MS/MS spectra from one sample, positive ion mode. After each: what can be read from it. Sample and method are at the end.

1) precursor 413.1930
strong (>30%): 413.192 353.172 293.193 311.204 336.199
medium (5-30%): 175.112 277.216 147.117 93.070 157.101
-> Best ion formula, uncertain: C22H30NaO6+. Elutes at 5.2 min.
Assigned peaks: 413.192 C22H30NaO6+ precursor; 353.172 C20H26NaO4+; 277.216 C18H29O2+; 175.112 C12H15O+; 157.101 C12H13+; 147.117 C11H15+; 93.070 C7H9+

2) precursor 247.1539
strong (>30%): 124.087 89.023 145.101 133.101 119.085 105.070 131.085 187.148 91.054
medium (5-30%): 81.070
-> Likely formula C12H22O5 ([M+H]+, ion C12H23O5+). A better scan would help confirm this. Elutes at 5.2 min.
Ranked candidates for C12H22O5 [M+H]+: dibutyl (s)-malate, CCCCOC(=O)CC(O)C(=O)OCCCC: 21%; other: 79%
Assigned peaks: 145.101 C11H13+; 133.101 C10H13+; 131.085 C10H11+; 119.085 C9H11+; 105.070 C8H9+; 91.054 C7H7+; 89.023 C3H5O3+; 81.070 C6H9+

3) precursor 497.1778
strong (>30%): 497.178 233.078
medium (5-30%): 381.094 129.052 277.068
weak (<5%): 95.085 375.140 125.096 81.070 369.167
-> Best ion formula, uncertain: C25H30NaO9+. A better scan would help confirm this. Elutes at 5.5 min.
Assigned peaks: 497.178 C25H30NaO9+ precursor; 381.094 C19H18NaO7+; 375.140 C18H24NaO7+; 369.167 C20H26NaO5+; 277.068 C12H14NaO6+; 233.078 C11H14NaO4+; 129.052 C4H10NaO3+; 125.096 C8H13O+; 95.085 C7H11+; 81.070 C6H9+

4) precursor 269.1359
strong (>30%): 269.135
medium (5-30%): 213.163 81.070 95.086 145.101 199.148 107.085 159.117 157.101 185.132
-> Best ion formula, uncertain: C12H22NaO5+. The call may need more than this one scan. Elutes at 5.1 min.
Assigned peaks: 269.135 C12H22NaO5+ precursor; 145.101 C11H13+; 107.085 C8H11+; 95.086 C7H11+; 81.070 C6H9+

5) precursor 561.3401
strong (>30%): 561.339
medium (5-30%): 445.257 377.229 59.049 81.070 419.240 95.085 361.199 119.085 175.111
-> Best ion formula, uncertain: C32H49O8+. A better scan would help confirm this. Elutes at 5.2 min.
Assigned peaks: 561.339 C32H49O8+ precursor; 445.257 C26H37O6+; 175.111 C12H15O+; 119.085 C9H11+; 95.085 C7H11+; 81.070 C6H9+; 59.049 C3H7O+

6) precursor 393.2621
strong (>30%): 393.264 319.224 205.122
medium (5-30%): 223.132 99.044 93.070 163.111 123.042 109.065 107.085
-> Best ion formula, uncertain: C23H37O5+. Elutes at 5.2 min.
Assigned peaks: 393.264 C23H37O5+ precursor; 223.132 C13H19O3+; 205.122 C13H17O2+; 163.111 C11H15O+; 109.065 C7H9O+; 107.085 C8H11+; 99.044 C5H7O2+; 93.070 C7H9+

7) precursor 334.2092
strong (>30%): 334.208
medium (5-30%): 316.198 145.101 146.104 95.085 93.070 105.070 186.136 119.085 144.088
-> Composition C20H29O4+; not identified further. What was isolated is the M+1 isotope of that ion. Elutes at 5.1 min.

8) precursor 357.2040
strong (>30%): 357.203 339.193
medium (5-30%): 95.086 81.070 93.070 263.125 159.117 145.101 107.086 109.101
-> Best ion formula, uncertain: C20H30NaO4+. A better scan would help confirm this. Elutes at 5.3 min.
Ranked candidates for C20H30O4 [M+Na]+: CC(C)C1(O)C=C2C(=O)CC3C(C)(C(=O)O)CCCC3(C)C2CC1: 24%; other: 76%
Assigned peaks: 357.203 C20H30NaO4+ precursor; 339.193 C20H28NaO3+; 263.125 C13H20NaO4+; 159.117 C12H15+; 145.101 C11H13+; 109.101 C8H13+; 107.086 C8H11+; 95.086 C7H11+; 93.070 C7H9+; 81.070 C6H9+

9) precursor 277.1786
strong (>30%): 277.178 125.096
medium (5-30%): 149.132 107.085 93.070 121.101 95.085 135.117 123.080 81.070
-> Small ions: 149.132 C11H17+, 135.117 C10H15+, 125.096 C8H13O+, 123.080 C8H11O+, 121.101 C9H13+, 107.085 C8H11+, 95.085 C7H11+, 93.070 C7H9+, 81.070 C6H9+. Formula: undetermined. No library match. Elutes at 5.1 min.

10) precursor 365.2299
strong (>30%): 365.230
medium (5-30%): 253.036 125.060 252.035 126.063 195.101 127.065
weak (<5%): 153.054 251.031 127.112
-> Best ion formula, uncertain: C19H34NaO5+. A better scan would help confirm this. Elutes at 5.5 min.
Assigned peaks: 365.230 C19H34NaO5+ precursor; 195.101 C11H15O3+; 153.054 C8H9O3+; 127.112 C8H15O+; 125.060 C7H9O2+

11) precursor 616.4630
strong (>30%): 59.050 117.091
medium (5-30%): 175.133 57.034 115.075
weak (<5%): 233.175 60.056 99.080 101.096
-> Likely PPG (10), CC(O)COC(C)COC(C)COC(C)COC(C)COC(C)COC(C)COC(C)COC(C)COC(C)CO (C30H62O11, [M+NH4]+). Elutes at 5.2 min.
Ranked candidates for C30H62O11 [M+NH4]+: PPG (10), CC(O)COC(C)COC(C)COC(C)COC(C)COC(C)COC(C)COC(C)COC(C)COC(C)CO: 81%; CC(O)COC(C)COC(C)COC(C)COC(C)COCC(C)OCC(C)OCC(C)OCC(C)OCC(C)O: 6%; other: 13%
Assigned peaks: 233.175 C12H25O4+; 175.133 C9H19O3+; 117.091 C6H13O2+; 115.075 C6H11O2+; 59.050 C3H7O+; 57.034 C3H5O+

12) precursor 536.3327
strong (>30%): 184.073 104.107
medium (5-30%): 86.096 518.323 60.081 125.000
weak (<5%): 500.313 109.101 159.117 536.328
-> A weak lead: LPC 18:2;O, C26H50NO8P, [M+H]+. Elutes at 5.1 min.
Assigned peaks: 518.323 C26H49NO7P+; 500.313 C26H47NO6P+; 184.073 C5H15NO4P+; 125.000 C2H6O4P+; 104.107 C5H14NO+; 86.096 C5H12N+; 60.081 C3H10N+

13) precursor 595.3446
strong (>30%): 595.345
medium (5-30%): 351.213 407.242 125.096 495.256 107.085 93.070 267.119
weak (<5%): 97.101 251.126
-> Likely formula C30H52O10 ([M+Na]+, ion C30H52NaO10+). A better scan would help confirm this. Elutes at 5.5 min.
Assigned peaks: 595.345 C30H52NaO10+ precursor; 495.256 C24H40NaO9+; 407.242 C23H35O6+; 351.213 C18H32NaO5+; 251.126 C12H20NaO4+; 125.096 C8H13O+; 107.085 C8H11+; 97.101 C7H13+; 93.070 C7H9+

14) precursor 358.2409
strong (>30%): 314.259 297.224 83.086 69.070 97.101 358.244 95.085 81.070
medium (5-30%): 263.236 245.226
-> Small ions: 97.101 C7H13+, 95.085 C7H11+, 83.086 C6H11+, 81.070 C6H9+, 69.070 C5H9+. Formula: undetermined. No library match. Elutes at 5.1 min.

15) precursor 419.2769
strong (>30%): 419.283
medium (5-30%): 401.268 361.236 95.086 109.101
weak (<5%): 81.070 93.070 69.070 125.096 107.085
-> Mass differences fit H2O to 401.268. Small ions: 125.096 C8H13O+, 109.101 C8H13+, 107.085 C8H11+, 95.086 C7H11+, 93.070 C7H9+, 81.070 C6H9+, 69.070 C5H9+. Formula: undetermined. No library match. Elutes at 5.3 min.

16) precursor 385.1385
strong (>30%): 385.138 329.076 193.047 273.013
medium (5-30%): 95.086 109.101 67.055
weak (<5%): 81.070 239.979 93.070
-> Likely formula C16H27O7P ([M+Na]+, ion C16H27NaO7P+). Elutes at 5.5 min.
Ranked candidates for C16H27O7P [M+Na]+: CCCCOP(=O)(OCCCC)Oc1cc(OC)c(O)c(OC)c1 (in silico): 12%; CCCCOP(=O)(OCCCC)Oc1cc(O)c(OC)c(OC)c1 (in silico): 4%; other: 84%
Assigned peaks: 385.138 C16H27NaO7P+ precursor; 329.076 C12H19NaO7P+; 273.013 C8H11NaO7P+; 193.047 C8H10NaO4+; 109.101 C8H13+; 95.086 C7H11+; 93.070 C7H9+; 81.070 C6H9+; 67.055 C5H7+

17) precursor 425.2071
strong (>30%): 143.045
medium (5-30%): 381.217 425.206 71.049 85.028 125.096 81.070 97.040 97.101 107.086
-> Mass differences fit CO2 to 381.217. Candidate ion formulas, none certain: C24H29N2O5+ (100% of fragment height). Top candidate: [M+H]+ of C24H28N2O5. Under C24H29N2O5+: fragment formulas: 381.217 C23H29N2O3+, 143.045 C5H7N2O3+, 125.096 C8H13O+, 107.086 C8H11+, 97.101 C7H13+, 97.040 C4H5N2O+, 85.028 C4H5O2+, 81.070 C6H9+, 71.049 C4H7O+. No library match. Elutes at 5.1 min.

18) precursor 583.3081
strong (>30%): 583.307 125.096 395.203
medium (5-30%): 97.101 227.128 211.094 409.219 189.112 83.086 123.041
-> Best ion formula, uncertain: C28H48NaO11+. Elutes at 5.3 min.
Assigned peaks: 583.307 C28H48NaO11+ precursor; 409.219 C20H34NaO7+; 395.203 C19H32NaO7+; 227.128 C12H19O4+; 211.094 C9H16NaO4+; 189.112 C9H17O4+; 125.096 C8H13O+; 123.041 C5H8NaO2+; 97.101 C7H13+; 83.086 C6H11+

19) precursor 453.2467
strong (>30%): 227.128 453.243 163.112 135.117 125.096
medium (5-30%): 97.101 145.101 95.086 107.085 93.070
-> The ion at 227.128 would be the monomer if this is a proton-bound dimer. Small ions: 163.112 C11H15O+, 145.101 C11H13+, 135.117 C10H15+, 125.096 C8H13O+, 107.085 C8H11+, 97.101 C7H13+, 95.086 C7H11+, 93.070 C7H9+. Candidate ion formulas, none certain: C24H37O8+ (97% of fragment height). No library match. Elutes at 5.1 min.

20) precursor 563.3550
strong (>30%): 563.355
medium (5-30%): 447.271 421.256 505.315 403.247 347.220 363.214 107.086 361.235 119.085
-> Best ion formula, uncertain: C30H52NaO8+. Elutes at 5.4 min.
Assigned peaks: 563.355 C30H52NaO8+ precursor; 447.271 C24H40NaO6+; 421.256 C22H38NaO6+; 363.214 C19H32NaO5+; 361.235 C20H34NaO4+; 347.220 C19H32NaO4+; 119.085 C9H11+; 107.086 C8H11+

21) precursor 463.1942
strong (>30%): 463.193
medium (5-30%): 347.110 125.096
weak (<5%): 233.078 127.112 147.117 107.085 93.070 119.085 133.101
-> Small ions: 147.117 C11H15+, 133.101 C10H13+, 127.112 C8H15O+, 125.096 C8H13O+, 119.085 C9H11+, 107.085 C8H11+, 93.070 C7H9+. Formula: undetermined. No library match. Elutes at 5.1 min.

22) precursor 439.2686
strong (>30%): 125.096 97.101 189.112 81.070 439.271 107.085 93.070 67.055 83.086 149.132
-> Best ion formula, uncertain: C24H39O7+. Elutes at 5.2 min.
Assigned peaks: 439.271 C24H39O7+ precursor; 189.112 C9H17O4+; 149.132 C11H17+; 125.096 C8H13O+; 107.085 C8H11+; 97.101 C7H13+; 93.070 C7H9+; 83.086 C6H11+; 81.070 C6H9+; 67.055 C5H7+

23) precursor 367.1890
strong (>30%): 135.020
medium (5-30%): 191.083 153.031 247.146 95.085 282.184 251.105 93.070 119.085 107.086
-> Small ions: 119.085 C9H11+, 107.086 C8H11+, 95.085 C7H11+, 93.070 C7H9+. Formula: undetermined. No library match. Elutes at 5.3 min.

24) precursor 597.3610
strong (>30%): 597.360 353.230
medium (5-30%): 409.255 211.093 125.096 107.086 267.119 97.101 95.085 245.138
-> Likely formula C30H54O10 ([M+Na]+, ion C30H54NaO10+). Elutes at 5.2 min.
Assigned peaks: 597.360 C30H54NaO10+ precursor; 409.255 C21H38NaO6+; 353.230 C18H34NaO5+; 267.119 C12H20NaO5+; 245.138 C12H21O5+; 211.093 C9H16NaO4+; 125.096 C8H13O+; 107.086 C8H11+; 97.101 C7H13+; 95.085 C7H11+

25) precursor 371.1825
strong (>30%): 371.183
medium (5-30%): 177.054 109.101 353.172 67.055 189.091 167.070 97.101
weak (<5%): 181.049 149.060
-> Likely formula C20H28O5 ([M+Na]+, ion C20H28NaO5+). Elutes at 5.1 min.
Assigned peaks: 371.183 C20H28NaO5+ precursor; 353.172 C20H26NaO4+; 189.091 C12H13O2+; 181.049 C9H9O4+; 177.054 C10H9O3+; 167.070 C9H11O3+; 149.060 C9H9O2+; 109.101 C8H13+; 97.101 C7H13+; 67.055 C5H7+

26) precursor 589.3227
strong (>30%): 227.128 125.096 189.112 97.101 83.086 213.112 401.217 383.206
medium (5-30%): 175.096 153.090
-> Best ion formula, uncertain: C29H49O12+. Elutes at 5.4 min.
Assigned peaks: 401.217 C20H33O8+; 383.206 C20H31O7+; 227.128 C12H19O4+; 213.112 C11H17O4+; 189.112 C9H17O4+; 175.096 C8H15O4+; 153.090 C9H13O2+; 125.096 C8H13O+; 97.101 C7H13+; 83.086 C6H11+

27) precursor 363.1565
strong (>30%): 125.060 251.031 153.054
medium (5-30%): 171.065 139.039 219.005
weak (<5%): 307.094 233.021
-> Likely formula C16H27O7P ([M+H]+, ion C16H28O7P+). Elutes at 5.4 min.
Assigned peaks: 251.031 C8H12O7P+; 219.005 C7H8O6P+; 171.065 C8H11O4+; 153.054 C8H9O3+; 139.039 C7H7O3+; 125.060 C7H9O2+

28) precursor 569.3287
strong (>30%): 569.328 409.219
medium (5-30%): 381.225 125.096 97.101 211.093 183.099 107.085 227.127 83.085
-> Best ion formula, uncertain: C28H50NaO10+. Elutes at 5.4 min.
Assigned peaks: 569.328 C28H50NaO10+ precursor; 409.219 C20H34NaO7+; 381.225 C19H34NaO6+; 227.127 C12H19O4+; 211.093 C9H16NaO4+; 183.099 C8H16NaO3+; 125.096 C8H13O+; 107.085 C8H11+; 97.101 C7H13+; 83.085 C6H11+

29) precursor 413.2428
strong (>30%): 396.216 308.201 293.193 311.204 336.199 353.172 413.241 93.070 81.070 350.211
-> Best ion formula, uncertain: C24H33N2O4+. Elutes at 5.2 min.
Assigned peaks: 413.241 C24H33N2O4+ precursor; 396.216 C24H30NO4+; 350.211 C23H28NO2+; 308.201 C21H26NO+; 93.070 C7H9+; 81.070 C6H9+

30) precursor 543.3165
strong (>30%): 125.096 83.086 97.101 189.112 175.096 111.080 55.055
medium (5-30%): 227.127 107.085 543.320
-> Best ion formula, uncertain: C28H47O10+. A better scan would help confirm this. Elutes at 5.3 min.
Assigned peaks: 543.320 C28H47O10+ precursor; 227.127 C12H19O4+; 189.112 C9H17O4+; 175.096 C8H15O4+; 125.096 C8H13O+; 111.080 C7H11O+; 107.085 C8H11+; 97.101 C7H13+; 83.086 C6H11+; 55.055 C4H7+

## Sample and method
Source given for the study: environmental samples
Mass spectrometer: Q Exactive
Method: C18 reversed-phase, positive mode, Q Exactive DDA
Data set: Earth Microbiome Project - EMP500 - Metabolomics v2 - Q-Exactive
